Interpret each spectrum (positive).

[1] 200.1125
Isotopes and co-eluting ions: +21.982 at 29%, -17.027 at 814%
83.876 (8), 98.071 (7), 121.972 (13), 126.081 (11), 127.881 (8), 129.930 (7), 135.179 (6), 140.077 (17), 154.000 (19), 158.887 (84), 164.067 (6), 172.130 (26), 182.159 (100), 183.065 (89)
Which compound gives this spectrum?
Ion formula probably C6H18NO6+. Another ion of the same compound would help confirm this. Much of the strong signal is not assigned to this ion. Retention time: 1306 s. Collision energy 35.

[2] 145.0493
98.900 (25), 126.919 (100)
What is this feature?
Ion formula probably C6H9O4+. This scan alone may not settle the call. Much of the strong signal is not assigned to this ion. Retention time: 1436 s. Collision energy 35.

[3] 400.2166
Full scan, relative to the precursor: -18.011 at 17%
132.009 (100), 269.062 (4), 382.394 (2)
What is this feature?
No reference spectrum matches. No formula scored well. Retention time: 1366 s. Collision energy 35.

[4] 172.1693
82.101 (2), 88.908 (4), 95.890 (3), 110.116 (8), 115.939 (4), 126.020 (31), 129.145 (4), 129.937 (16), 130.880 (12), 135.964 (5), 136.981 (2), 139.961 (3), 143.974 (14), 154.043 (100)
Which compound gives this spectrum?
Ion formula probably C10H22NO+. Much of the strong signal is not assigned to this ion. Retention time: 1352 s. Collision energy 35.

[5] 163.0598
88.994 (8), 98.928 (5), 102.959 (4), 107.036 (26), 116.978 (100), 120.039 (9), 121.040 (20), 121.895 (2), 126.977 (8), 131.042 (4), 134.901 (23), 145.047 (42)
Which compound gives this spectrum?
Ion formula probably C6H11O5+. Much of the strong signal is not assigned to this ion. The spectrum may be mixed. Retention time: 1320 s. Collision energy 35.

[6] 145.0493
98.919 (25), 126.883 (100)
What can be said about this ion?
Ion formula probably C6H9O4+. This scan alone may not settle the call. Much of the strong signal is not assigned to this ion. Retention time: 1438 s. Collision energy 35.

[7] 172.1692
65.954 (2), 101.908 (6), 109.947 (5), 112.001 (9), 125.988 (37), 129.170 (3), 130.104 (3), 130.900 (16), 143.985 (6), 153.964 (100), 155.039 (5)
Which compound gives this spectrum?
Ion formula probably C10H22NO+. This scan alone may not settle the call. Much of the strong signal is not assigned to this ion. Retention time: 1400 s. Collision energy 35.

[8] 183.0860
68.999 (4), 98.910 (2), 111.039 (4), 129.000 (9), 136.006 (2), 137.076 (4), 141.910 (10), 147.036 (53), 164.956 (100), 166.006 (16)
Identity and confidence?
Ion formula probably C6H15O6+. This scan alone may not settle the call. Much of the strong signal is not assigned to this ion. The spectrum may be mixed. Retention time: 1305 s. Collision energy 35.

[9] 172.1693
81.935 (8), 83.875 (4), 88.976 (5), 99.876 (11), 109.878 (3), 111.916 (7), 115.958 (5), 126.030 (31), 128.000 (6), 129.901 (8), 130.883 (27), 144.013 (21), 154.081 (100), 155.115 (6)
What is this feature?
Ion formula probably C10H22NO+. Much of the strong signal is not assigned to this ion. The spectrum may be mixed. Retention time: 1428 s. Collision energy 35.

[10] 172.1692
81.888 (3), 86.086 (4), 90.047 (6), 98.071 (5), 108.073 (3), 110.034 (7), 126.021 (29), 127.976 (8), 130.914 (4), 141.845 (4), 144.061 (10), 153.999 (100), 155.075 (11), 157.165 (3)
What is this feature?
Ion formula probably C10H22NO+. Much of the strong signal is not assigned to this ion. Retention time: 1322 s. Collision energy 35.

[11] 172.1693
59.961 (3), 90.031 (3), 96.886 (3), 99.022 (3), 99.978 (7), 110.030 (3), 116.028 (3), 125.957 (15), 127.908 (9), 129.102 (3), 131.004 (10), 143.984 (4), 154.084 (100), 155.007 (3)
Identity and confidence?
Ion formula probably C10H22NO+. Much of the strong signal is not assigned to this ion. Retention time: 1373 s. Collision energy 35.

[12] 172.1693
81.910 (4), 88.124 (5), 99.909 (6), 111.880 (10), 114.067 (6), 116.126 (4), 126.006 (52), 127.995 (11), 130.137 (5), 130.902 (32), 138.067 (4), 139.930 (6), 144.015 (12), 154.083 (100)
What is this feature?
Ion formula probably C10H22NO+. Much of the strong signal is not assigned to this ion. The spectrum may be mixed. Retention time: 1302 s. Collision energy 35.

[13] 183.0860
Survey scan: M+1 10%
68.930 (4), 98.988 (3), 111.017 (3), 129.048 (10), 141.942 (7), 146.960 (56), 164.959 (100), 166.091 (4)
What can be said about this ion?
Ion formula probably C6H15O6+. Much of the strong signal is not assigned to this ion. Retention time: 1355 s. Collision energy 35.

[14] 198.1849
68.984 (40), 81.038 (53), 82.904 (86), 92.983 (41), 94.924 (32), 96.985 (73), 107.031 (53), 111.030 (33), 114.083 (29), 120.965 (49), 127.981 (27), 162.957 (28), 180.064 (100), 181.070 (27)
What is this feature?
Ion formula probably C12H24NO+. Much of the strong signal is not assigned to this ion. The spectrum may be mixed. Retention time: 1401 s. Collision energy 35.

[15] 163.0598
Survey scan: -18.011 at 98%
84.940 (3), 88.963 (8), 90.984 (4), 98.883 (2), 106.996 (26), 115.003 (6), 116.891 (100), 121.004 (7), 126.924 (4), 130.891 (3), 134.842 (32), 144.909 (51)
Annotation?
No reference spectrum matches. No formula scored well. Neutral losses: C4H8 to 106.996. Retention time: 1344 s. Collision energy 35.

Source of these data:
Listed for the study as a whole: Petroselinum crispum, blank sample
Acquired on: LTQ-FT (Thermo Fisher Scientific)
Run details: cultivar: Paramount; tissue: shoot; treatment: greenhouse grown, 34S labeled; organism: Petroselinum crispum
Title: LC-MS analysis of parsley
Accession: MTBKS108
